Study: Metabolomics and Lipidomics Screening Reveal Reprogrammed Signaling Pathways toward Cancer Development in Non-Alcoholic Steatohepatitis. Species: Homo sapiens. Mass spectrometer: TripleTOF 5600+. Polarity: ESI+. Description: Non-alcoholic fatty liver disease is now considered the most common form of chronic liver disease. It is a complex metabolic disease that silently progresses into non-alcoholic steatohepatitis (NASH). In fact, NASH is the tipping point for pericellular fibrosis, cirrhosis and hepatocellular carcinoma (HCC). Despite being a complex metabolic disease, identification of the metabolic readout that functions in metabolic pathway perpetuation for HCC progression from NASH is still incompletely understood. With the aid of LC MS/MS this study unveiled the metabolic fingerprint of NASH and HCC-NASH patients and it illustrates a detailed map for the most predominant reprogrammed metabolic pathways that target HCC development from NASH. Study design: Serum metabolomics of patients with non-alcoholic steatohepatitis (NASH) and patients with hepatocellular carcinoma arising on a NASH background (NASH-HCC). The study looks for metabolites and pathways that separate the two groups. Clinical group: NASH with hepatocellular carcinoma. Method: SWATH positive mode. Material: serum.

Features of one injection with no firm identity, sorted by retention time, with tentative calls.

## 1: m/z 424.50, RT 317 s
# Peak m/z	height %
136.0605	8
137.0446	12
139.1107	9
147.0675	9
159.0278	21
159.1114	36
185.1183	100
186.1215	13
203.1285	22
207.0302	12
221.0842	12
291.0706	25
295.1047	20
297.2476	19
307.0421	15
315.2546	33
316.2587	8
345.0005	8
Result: Likely siloxane background ion. A better scan would help confirm this. Confidence 0.93.

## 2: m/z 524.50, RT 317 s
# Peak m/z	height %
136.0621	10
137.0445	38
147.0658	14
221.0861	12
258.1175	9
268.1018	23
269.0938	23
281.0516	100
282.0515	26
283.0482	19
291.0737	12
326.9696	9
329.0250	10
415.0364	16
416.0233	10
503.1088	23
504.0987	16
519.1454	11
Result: Likely siloxane background ion. A better scan would help confirm this. Confidence 0.93.

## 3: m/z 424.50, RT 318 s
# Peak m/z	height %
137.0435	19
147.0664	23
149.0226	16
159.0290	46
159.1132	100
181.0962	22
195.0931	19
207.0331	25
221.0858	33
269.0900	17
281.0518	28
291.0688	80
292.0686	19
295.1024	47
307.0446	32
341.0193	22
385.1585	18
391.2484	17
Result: Likely siloxane background ion. A better scan would help confirm this. Confidence 0.93.

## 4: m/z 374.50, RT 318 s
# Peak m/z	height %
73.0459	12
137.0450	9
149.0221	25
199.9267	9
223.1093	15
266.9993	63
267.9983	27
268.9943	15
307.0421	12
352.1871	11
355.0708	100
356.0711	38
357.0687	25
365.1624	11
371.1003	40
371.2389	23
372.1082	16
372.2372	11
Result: Likely siloxane background ion. Confidence 0.95.

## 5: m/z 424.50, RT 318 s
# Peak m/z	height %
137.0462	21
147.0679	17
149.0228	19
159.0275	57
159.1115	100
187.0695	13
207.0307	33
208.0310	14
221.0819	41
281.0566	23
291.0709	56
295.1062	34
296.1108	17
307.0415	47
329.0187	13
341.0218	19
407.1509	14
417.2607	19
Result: Likely siloxane background ion. A better scan would help confirm this. Confidence 0.93.

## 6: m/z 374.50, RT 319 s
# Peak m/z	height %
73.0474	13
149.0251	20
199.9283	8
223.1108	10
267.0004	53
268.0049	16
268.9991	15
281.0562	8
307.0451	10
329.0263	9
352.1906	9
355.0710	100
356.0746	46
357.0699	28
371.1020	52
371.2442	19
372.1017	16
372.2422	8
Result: Likely siloxane background ion. Confidence 0.95.

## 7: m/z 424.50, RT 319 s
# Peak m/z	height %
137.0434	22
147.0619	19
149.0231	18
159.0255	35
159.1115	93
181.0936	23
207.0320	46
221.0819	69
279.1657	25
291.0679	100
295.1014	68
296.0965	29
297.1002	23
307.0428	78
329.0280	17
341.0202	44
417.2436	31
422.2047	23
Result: Likely siloxane background ion. A better scan would help confirm this. Confidence 0.93.

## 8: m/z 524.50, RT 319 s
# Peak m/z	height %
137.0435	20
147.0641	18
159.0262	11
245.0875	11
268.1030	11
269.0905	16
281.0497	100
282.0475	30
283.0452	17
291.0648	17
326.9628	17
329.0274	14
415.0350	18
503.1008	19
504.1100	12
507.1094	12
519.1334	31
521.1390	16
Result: Likely siloxane background ion. Confidence 0.95.

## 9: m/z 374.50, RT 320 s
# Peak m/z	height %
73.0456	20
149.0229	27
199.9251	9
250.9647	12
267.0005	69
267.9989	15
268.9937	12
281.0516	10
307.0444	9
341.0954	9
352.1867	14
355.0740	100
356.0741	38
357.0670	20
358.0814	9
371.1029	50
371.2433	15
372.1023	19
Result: Likely siloxane background ion. Confidence 0.95.

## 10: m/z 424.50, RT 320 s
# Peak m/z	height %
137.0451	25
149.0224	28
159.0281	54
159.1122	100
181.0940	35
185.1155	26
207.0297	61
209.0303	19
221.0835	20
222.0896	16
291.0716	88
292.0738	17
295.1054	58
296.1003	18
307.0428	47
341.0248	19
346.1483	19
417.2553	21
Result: Likely siloxane background ion. A better scan would help confirm this. Confidence 0.93.

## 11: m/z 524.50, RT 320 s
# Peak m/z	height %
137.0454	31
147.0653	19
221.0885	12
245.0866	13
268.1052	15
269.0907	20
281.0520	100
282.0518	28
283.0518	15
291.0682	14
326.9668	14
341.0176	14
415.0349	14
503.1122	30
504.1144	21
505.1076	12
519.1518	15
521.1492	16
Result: Likely siloxane background ion. A better scan would help confirm this. Confidence 0.93.

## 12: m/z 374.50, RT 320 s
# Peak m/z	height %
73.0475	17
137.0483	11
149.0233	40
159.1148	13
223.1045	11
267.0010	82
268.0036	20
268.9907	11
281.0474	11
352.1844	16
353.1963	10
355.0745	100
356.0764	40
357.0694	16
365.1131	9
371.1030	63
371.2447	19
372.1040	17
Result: Likely siloxane background ion. Confidence 0.95.

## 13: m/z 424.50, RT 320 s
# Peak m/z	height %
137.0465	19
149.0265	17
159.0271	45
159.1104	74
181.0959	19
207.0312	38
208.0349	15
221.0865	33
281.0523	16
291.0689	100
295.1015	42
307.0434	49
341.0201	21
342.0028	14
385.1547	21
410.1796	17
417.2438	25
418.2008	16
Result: Likely siloxane background ion. A better scan would help confirm this. Confidence 0.93.

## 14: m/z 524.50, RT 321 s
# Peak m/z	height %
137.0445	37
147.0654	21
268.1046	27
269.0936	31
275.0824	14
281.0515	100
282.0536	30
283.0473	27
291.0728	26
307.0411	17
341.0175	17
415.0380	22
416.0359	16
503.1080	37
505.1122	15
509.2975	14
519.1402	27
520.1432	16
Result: Likely siloxane background ion. A better scan would help confirm this. Confidence 0.93.

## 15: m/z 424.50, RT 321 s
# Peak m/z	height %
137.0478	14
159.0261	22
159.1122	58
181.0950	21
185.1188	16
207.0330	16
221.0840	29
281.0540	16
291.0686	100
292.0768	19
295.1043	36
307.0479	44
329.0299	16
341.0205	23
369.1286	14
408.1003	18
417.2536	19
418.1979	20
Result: Likely siloxane background ion. A better scan would help confirm this. Confidence 0.93.

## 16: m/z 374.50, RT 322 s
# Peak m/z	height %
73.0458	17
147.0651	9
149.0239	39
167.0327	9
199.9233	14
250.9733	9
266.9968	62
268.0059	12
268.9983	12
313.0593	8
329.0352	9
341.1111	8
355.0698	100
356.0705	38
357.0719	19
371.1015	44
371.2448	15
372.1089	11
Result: Likely siloxane background ion. Confidence 0.95.

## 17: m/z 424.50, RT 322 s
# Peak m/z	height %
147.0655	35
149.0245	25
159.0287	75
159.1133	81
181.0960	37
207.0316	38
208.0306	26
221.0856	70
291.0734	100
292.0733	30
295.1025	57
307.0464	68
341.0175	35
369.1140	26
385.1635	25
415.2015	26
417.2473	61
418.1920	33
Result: Likely siloxane background ion. A better scan would help confirm this. Confidence 0.93.

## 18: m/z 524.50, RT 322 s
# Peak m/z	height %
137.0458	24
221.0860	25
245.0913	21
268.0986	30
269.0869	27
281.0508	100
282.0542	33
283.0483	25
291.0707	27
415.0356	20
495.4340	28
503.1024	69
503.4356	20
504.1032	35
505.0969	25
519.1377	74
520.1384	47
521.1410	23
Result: Likely siloxane background ion. A better scan would help confirm this. Confidence 0.93.

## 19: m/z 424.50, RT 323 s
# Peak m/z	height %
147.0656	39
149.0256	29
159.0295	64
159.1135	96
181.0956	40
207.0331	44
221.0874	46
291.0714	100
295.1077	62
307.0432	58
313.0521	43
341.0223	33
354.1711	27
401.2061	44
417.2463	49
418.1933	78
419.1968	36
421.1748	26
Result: Likely siloxane background ion. A better scan would help confirm this. Confidence 0.93.

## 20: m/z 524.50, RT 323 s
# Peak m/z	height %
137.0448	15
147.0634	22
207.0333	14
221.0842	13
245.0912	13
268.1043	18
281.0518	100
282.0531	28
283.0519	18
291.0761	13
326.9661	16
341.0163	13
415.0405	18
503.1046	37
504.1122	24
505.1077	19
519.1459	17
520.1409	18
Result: Likely siloxane background ion. Confidence 0.95.

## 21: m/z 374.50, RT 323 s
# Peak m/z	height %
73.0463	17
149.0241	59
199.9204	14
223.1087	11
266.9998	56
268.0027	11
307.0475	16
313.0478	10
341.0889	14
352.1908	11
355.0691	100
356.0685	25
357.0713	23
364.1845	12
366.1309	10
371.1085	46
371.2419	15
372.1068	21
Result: Likely siloxane background ion. A better scan would help confirm this. Confidence 0.93.

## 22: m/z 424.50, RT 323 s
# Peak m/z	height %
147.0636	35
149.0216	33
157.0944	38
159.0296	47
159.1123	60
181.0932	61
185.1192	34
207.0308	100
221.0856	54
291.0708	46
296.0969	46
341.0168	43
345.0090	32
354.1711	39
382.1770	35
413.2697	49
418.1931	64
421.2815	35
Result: Likely siloxane background ion. A better scan would help confirm this. Confidence 0.93.

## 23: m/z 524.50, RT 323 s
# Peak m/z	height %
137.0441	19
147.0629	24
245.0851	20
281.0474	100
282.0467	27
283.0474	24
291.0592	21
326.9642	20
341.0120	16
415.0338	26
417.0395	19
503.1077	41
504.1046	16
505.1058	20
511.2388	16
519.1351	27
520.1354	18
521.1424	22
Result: Likely siloxane background ion. Confidence 0.95.

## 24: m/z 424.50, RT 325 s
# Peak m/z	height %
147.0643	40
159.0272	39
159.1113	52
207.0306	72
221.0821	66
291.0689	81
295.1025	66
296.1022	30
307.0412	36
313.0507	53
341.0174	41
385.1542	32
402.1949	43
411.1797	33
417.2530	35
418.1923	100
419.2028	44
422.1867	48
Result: Likely siloxane background ion. A better scan would help confirm this. Confidence 0.93.

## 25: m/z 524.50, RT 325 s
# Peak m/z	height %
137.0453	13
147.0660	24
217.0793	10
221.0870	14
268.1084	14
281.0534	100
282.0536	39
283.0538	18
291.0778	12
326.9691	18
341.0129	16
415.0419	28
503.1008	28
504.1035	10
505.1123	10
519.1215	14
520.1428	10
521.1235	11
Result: Likely siloxane background ion. A better scan would help confirm this. Confidence 0.93.
